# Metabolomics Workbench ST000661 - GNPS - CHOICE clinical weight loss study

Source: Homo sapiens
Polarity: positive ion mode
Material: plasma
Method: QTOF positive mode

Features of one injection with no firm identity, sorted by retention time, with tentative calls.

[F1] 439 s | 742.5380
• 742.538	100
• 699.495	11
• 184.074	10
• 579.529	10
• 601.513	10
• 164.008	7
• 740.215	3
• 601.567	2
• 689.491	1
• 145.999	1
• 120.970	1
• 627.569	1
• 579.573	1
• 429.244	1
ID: Ion formula probably C39H78NNaO8P+. Likely class: Glycerophospholipids.
Peak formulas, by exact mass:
120.970 C2H2O4P+
145.999 C2H6NNaO3P+
164.008 C2H8NNaO4P+
579.573 C38H75O3+
601.567 C37H78O3P+
699.495 C37H73NaO8P+
742.538 C39H78NNaO8P+ precursor

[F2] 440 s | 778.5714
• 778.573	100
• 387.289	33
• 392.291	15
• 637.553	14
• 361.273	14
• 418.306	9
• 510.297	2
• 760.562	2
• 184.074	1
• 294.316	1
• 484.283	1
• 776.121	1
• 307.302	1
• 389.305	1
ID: A weak lead: PE O-40:6, C45H80NO7P, [M+H]+.
Peak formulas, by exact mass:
184.074 C5H15NO4P+
361.273 C23H37O3+
387.289 C25H39O3+
392.291 C20H43NO4P+
418.306 C22H45NO4P+
510.297 C27H45NO6P+
760.562 C45H79NO6P+
778.573 C45H81NO7P+ precursor

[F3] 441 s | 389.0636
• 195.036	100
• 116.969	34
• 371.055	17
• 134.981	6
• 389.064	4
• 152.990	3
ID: Possibly a dimer of the ion at 195.036. Neutral losses: H2O to 371.055. No confident formula. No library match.

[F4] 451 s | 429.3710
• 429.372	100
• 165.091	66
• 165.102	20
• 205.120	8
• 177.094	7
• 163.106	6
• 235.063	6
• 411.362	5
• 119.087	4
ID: Ion formula probably C29H49O2+.
Peak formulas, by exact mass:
165.091 C10H13O2+
411.362 C29H47O+
429.372 C29H49O2+ precursor

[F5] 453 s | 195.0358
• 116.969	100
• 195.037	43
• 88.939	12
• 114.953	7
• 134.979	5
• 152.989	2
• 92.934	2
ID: Reads as inorganic or metal-containing ion.

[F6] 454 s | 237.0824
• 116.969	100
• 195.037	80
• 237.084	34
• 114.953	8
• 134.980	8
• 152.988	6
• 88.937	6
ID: Likely calcium adduct ion: CaC8H21O3S+.

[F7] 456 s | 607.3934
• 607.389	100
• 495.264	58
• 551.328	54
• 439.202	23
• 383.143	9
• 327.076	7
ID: C38H56O4P+; most likely C38H55O4P as [M+H]+. No structure assigned.
Peak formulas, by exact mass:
383.143 C22H24O4P+
439.202 C26H32O4P+
495.264 C30H40O4P+
551.328 C34H48O4P+
607.389 C38H56O4P+ precursor
Ranked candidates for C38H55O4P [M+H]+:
CC(C)(C)c1ccc(OP(=O)(Oc2ccc(C(C)(C)C)cc2C(C)(C)C)Oc2ccc(C(C)(C)C)cc2C(C)(C)C)cc1 (in silico) (0.16)
(2-tert-butylphenyl) bis(2,4-ditert-butylphenyl) phosphate, CC(C)(C)c1ccc(OP(=O)(Oc2ccccc2C(C)(C)C)Oc2ccc(C(C)(C)C)cc2C(C)(C)C)c(C(C)(C)C)c1 (0.04)
something else (0.80)

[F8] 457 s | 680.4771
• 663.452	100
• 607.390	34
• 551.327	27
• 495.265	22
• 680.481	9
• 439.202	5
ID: [M+NH4]+ of C42H63O4P, probably Tris(2,4-di-tert-butylphenyl)phosphate, CC(C)(C)c1ccc(OP(=O)(Oc2ccc(C(C)(C)C)cc2C(C)(C)C)Oc2ccc(C(C)(C)C)cc2C(C)(C)C)c(C(C)(C)C)c1.
Peak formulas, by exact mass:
439.202 C26H32O4P+
495.265 C30H40O4P+
551.327 C34H48O4P+
607.390 C38H56O4P+
663.452 C42H64O4P+
680.481 C42H67NO4P+ precursor
Ranked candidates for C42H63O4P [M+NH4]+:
Tris(2,4-di-tert-butylphenyl)phosphate, CC(C)(C)c1ccc(OP(=O)(Oc2ccc(C(C)(C)C)cc2C(C)(C)C)Oc2ccc(C(C)(C)C)cc2C(C)(C)C)c(C(C)(C)C)c1 (0.73)
tris(3,5-ditert-butylphenyl) phosphate, CC(C)(C)c1cc(OP(=O)(Oc2cc(C(C)(C)C)cc(C(C)(C)C)c2)Oc2cc(C(C)(C)C)cc(C(C)(C)C)c2)cc(C(C)(C)C)c1 (0.04)
something else (0.23)

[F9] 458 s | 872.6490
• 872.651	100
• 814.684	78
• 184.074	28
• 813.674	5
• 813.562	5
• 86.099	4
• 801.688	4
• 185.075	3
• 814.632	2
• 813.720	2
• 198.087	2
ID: Ion formula probably C50H92NNaO7P+.

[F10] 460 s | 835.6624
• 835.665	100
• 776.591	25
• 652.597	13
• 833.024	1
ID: Likely the lipid SM 42:2;O2 (C47H93N2O6P, [M+Na]+).
Peak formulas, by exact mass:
776.591 C44H84NNaO6P+
835.665 C47H93N2NaO6P+ precursor

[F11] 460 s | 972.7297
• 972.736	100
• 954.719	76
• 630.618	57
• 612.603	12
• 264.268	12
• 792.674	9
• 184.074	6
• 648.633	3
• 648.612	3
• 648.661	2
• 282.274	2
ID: A weak lead: Hex2Cer 42:2;O2, C54H101NO13, [M+H]+.
Peak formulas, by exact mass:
264.268 C18H34N+
630.618 C42H80NO2+
648.633 C42H82NO3+
792.674 C48H90NO7+
954.719 C54H100NO12+
972.736 C54H102NO13+ precursor

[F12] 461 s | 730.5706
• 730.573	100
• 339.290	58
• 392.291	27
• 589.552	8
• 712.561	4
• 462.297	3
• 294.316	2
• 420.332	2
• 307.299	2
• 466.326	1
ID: A weak lead: PE O-36:2, C41H80NO7P, [M+H]+.
Peak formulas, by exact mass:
339.290 C21H39O3+
392.291 C20H43NO4P+
462.297 C23H45NO6P+
712.561 C41H79NO6P+
730.573 C41H81NO7P+ precursor

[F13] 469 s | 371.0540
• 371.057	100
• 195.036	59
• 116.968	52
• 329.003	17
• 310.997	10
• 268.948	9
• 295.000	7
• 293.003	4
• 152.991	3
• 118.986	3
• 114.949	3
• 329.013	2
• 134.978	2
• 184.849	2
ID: Reads as metal adduct ion.

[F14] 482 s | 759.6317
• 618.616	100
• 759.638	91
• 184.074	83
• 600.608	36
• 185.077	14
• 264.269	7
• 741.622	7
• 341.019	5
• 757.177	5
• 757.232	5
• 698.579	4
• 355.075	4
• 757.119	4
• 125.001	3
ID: Ion formula probably C43H88N2O6P+.
Peak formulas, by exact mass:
184.074 C5H15NO4P+
264.269 C18H34N+
600.608 C41H78NO+
618.616 C41H80NO2+
759.638 C43H88N2O6P+ precursor

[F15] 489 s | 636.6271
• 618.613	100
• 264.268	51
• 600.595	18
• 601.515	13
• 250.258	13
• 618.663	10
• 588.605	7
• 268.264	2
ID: Ion formula probably C41H82NO3+. Another ion of the same compound would help confirm this.

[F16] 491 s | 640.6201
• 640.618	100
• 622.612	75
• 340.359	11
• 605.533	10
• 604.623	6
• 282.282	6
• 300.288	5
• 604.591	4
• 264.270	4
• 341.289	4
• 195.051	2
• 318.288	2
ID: Neutral losses: H2O to 622.612. Formula candidates: C40H82NO4+ (48% of fragment height). Top candidate: [M+H]+ of C40H81NO4. Assuming C40H82NO4+: assigned ions: 622.612 C40H80NO3+, 340.359 C22H46NO+, 264.270 C18H34N+. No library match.

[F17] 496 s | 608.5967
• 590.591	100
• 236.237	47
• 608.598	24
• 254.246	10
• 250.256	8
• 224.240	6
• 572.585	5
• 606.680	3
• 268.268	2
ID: A weak lead: Cer 39:1;O2, C39H77NO3, [M+H]+.
Peak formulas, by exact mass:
236.237 C16H30N+
590.591 C39H76NO2+
608.598 C39H78NO3+ precursor

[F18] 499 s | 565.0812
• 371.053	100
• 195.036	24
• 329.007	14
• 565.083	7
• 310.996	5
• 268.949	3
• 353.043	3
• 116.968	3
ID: Formula candidates: C27H22N2O8PS+ (100% of fragment height). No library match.

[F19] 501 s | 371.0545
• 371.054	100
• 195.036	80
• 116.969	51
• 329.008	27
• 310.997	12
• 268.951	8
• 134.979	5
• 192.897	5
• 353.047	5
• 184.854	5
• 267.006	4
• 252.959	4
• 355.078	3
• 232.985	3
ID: Reads as metal adduct ion.

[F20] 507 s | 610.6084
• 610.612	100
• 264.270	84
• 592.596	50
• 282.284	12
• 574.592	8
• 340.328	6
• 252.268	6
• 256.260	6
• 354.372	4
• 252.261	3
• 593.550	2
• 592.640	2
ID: A weak lead: Cer 39:0;O2, C39H79NO3, [M+H]+. A better scan would help confirm this.
Peak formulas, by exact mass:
252.268 C17H34N+
264.270 C18H34N+
354.372 C23H48NO+
574.592 C39H76NO+
610.612 C39H80NO3+ precursor

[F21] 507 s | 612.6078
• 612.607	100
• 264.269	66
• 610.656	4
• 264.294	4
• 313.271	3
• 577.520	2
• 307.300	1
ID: Formula candidates: C42H78NO+ (57% of fragment height). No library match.

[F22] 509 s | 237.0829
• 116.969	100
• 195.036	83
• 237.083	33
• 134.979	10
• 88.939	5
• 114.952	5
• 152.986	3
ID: Likely calcium adduct ion: CaC8H21O3S+.

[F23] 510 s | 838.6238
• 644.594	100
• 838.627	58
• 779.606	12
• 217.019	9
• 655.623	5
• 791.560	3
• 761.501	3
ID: Likely the lipid PC 38:1 (C46H90NO8P, [M+Na]+). Another ion of the same compound would help confirm this.
Peak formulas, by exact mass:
655.623 C41H83O5+
838.627 C46H90NNaO8P+ precursor

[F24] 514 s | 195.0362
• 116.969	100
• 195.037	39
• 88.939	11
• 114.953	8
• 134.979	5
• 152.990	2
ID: Reads as inorganic or metal-containing ion.

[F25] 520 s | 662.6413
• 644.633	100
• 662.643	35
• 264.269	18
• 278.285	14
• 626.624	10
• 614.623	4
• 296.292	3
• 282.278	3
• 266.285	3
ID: A weak lead: Cer 43:2;O2, C43H83NO3, [M+H]+.
Peak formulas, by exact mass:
264.269 C18H34N+
278.285 C19H36N+
626.624 C43H80NO+
644.633 C43H82NO2+
662.643 C43H84NO3+ precursor

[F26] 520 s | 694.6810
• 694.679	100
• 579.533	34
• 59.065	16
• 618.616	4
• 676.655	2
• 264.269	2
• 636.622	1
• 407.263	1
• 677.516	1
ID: Reads as inorganic or metal-containing ion.

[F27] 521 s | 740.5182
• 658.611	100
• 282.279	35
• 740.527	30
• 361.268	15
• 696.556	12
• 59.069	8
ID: Ion formula probably C41H75NO8P+.

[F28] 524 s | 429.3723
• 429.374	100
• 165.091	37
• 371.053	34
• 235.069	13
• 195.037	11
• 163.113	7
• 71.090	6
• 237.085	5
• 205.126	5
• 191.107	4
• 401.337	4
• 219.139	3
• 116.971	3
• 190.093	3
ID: Ion formula probably C29H49O2+. A better scan would help confirm this.

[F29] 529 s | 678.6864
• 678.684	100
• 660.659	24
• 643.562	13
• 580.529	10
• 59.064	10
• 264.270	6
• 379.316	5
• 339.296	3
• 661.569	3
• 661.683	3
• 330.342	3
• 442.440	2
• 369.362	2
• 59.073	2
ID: Reads as inorganic or metal-containing ion.
